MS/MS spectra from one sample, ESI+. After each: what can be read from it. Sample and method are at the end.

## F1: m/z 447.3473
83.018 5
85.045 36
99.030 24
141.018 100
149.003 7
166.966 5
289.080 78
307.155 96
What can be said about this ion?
Tentative composition C28H47O4+. A better scan would help confirm this. Some main peaks are unassigned, so the spectrum may be mixed. RT = 44.3 min

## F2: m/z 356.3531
97.102 28 C7H13+
136.079 26
168.065 29
185.038 26
208.892 34
217.118 28
296.333 36 C20H42N+
321.315 44 C22H41O+
338.341 100 C22H44NO+
What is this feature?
Ion formula C22H46NO2+; adduct and structure open. RT = 44.5 min

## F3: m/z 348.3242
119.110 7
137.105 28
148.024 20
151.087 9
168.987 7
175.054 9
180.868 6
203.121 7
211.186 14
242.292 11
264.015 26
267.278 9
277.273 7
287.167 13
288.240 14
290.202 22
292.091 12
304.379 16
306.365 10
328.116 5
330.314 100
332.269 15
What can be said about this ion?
Precursor loses H2O to 330.314. Formula: undetermined. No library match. RT = 44.2 min

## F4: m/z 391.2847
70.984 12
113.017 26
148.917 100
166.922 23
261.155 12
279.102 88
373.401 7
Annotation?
Tentative composition C24H39O4+. A better scan would help confirm this. Some main peaks are unassigned, so the spectrum may be mixed. RT = 44.1 min

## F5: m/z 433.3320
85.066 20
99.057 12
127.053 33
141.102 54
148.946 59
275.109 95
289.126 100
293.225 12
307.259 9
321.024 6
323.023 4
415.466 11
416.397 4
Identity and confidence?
Tentative composition C27H45O4+. A better scan would help confirm this. Some main peaks are unassigned, so the spectrum may be mixed. RT = 44.6 min

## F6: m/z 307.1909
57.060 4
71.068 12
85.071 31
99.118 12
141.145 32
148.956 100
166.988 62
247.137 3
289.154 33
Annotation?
Ion formula C18H27O4+; adduct and structure open. A better scan would help confirm this. Some main peaks are unassigned, so the spectrum may be mixed. RT = 44.3 min

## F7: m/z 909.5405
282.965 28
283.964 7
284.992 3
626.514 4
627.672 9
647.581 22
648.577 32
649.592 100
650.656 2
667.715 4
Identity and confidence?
Probably PI 38:5, C47H81O13P, as [M+Na]+. What was isolated is the M+2 isotope of that ion. RT = 44.1 min

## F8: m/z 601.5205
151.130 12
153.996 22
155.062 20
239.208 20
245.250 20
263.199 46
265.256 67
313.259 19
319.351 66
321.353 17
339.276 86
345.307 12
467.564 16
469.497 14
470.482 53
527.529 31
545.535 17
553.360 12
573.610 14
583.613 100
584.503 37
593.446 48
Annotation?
Tentative composition C39H69O4+. A better scan would help confirm this. Some main peaks are unassigned, so the spectrum may be mixed. RT = 44.4 min

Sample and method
Species: Homo sapiens
MS platform: LTQ Orbitrap Velos
Time: 12 h
Material: primary lung fibroblasts
Method: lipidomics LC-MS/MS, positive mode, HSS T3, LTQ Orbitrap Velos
Treatment: mock infection (no virus)
Study: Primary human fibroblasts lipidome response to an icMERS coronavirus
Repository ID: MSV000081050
